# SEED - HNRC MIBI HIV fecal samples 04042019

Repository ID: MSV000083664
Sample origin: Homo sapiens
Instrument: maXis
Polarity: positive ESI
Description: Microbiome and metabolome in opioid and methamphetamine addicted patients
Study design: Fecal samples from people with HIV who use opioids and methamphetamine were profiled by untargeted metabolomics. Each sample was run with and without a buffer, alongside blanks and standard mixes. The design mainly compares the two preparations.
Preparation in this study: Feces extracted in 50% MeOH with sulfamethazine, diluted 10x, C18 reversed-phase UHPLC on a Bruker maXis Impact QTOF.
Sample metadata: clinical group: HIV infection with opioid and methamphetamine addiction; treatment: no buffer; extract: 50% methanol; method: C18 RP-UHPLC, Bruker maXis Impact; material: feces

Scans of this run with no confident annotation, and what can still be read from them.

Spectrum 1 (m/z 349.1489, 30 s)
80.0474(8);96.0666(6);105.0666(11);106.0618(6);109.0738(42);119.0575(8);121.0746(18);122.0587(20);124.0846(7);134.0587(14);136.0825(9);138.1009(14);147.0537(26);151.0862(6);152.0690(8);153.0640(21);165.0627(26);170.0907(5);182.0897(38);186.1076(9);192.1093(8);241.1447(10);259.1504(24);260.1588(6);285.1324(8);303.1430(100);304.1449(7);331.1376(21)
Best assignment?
Likely formula C16H20N4O5 ([M+H]+, ion C16H21N4O5+). Confidence 0.84.
Assigned peaks: 109.0738: C6H9N2+; 121.0746: C7H9N2+; 122.0587: C7H8NO+; 124.0846: C6H10N3+; 134.0587: C8H8NO+; 138.1009: C7H12N3+; 147.0537: C8H7N2O+; 152.0690: C8H10NO2+; 153.0640: C7H9N2O2+; 170.0907: C7H12N3O2+; 182.0897: C8H12N3O2+; 285.1324: C15H17N4O2+ (CH2O2 + H2O lost); 303.1430: C15H19N4O3+ (CH2O2 lost); 331.1376: C16H19N4O4+ (H2O lost)

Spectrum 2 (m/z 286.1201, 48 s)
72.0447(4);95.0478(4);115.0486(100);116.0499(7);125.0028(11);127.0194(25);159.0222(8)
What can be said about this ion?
Tentative composition C12H20N3O3S+. Confidence 0.52.
Assigned peaks: 95.0478: C6H7O+; 115.0486: C4H7N2O2+; 125.0028: C4H3N3S+•; 127.0194: C6H7OS+

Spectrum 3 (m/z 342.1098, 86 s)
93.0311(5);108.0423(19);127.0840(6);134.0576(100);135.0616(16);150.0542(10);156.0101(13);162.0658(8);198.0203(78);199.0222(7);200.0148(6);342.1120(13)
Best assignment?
Likely formula C14H19N3O5S ([M+H]+, ion C14H20N3O5S+). Confidence 0.85.
Assigned peaks: 108.0423: C6H6NO+; 134.0576: C8H8NO+; 150.0542: C8H8NO2+; 156.0101: C6H6NO2S+; 198.0203: C8H8NO3S+; 200.0148: C11H6NOS+

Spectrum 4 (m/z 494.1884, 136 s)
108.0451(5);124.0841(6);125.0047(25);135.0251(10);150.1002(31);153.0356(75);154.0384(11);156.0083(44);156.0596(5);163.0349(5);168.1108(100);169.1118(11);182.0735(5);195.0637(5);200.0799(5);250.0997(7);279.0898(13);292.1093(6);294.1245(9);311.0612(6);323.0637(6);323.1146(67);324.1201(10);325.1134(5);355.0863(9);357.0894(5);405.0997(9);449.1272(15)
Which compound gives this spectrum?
Neutral losses: C2H7N to 449.1272. Small ions: 150.1002 C8H12N3+. No confident formula. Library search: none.

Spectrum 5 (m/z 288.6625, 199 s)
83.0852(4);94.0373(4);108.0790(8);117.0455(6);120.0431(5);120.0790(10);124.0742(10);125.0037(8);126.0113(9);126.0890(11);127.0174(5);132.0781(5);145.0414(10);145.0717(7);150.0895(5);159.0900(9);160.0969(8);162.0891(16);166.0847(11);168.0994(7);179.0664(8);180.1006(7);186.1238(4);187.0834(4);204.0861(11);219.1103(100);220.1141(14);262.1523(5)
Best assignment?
No confident formula. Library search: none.

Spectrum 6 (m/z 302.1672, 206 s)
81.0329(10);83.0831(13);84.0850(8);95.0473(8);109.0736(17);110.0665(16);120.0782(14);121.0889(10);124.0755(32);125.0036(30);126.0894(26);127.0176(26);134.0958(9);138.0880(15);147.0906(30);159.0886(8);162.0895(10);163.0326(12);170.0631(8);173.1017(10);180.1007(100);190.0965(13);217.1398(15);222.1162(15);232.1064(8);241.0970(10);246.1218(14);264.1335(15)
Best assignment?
Small ions: 134.0958 C9H12N+, 81.0329 C5H5O+. No confident formula. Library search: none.

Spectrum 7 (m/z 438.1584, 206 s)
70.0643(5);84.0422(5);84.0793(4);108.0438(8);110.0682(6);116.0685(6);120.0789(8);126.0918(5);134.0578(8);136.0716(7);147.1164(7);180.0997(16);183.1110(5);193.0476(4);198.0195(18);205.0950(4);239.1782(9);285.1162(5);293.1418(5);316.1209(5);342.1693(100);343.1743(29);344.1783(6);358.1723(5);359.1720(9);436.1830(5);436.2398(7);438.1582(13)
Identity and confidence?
Small ions: 120.0789 C8H10N+, 116.0685 C5H10NO2+, 108.0438 C6H6NO+. No confident formula. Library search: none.

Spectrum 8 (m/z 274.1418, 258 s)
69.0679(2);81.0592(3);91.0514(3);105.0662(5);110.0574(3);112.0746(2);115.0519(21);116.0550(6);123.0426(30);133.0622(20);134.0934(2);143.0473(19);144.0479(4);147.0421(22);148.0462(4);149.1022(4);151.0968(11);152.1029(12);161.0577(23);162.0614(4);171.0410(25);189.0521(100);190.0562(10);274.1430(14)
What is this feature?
[M+H]+ of C16H19NO3; best candidate, uncertain: O=C(C=CC=Cc1ccc(O)c(O)c1)N1CCCCC1. Confidence 0.65.
Assigned peaks: 115.0519: C9H7+; 123.0426: C7H7O2+; 133.0622: C9H9O+; 143.0473: C10H7O+; 147.0421: C9H7O2+; 151.0968: C9H13NO+•; 161.0577: C10H9O2+; 171.0410: C11H7O2+; 189.0521: C11H9O3+ (C5H11N lost); 274.1430: precursor
Ranked candidates for C16H19NO3 [M+H]+: O=C(C=CC=Cc1ccc(O)c(O)c1)N1CCCCC1, p=65%; O=C(C=CC=Cc1cccc(O)c1O)N1CCCCC1 (in silico), p=3%; none of these, p=32%

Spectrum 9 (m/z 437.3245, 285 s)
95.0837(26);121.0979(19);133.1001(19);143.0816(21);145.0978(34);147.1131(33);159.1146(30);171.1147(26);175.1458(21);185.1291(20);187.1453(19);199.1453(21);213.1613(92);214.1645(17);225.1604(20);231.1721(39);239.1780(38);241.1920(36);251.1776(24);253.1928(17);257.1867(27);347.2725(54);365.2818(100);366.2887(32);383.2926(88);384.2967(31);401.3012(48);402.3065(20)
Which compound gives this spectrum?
Likely formula C26H44O5 ([M+H]+, ion C26H45O5+). Likely class: Steroids and steroid derivatives. Confidence 0.75.
Assigned peaks: 95.0837: C7H11+; 133.1001: C10H13+; 159.1146: C12H15+; 171.1147: C13H15+; 175.1458: C13H19+; 185.1291: C14H17+; 187.1453: C14H19+; 199.1453: C15H19+; 213.1613: C16H21+; 225.1604: C17H21+; 231.1721: C16H23O+; 239.1780: C18H23+; 365.2818: C26H37O+ (H8O4 lost); 366.2887: C26H38O+•; 401.3012: C26H41O3+ (2 H2O lost)
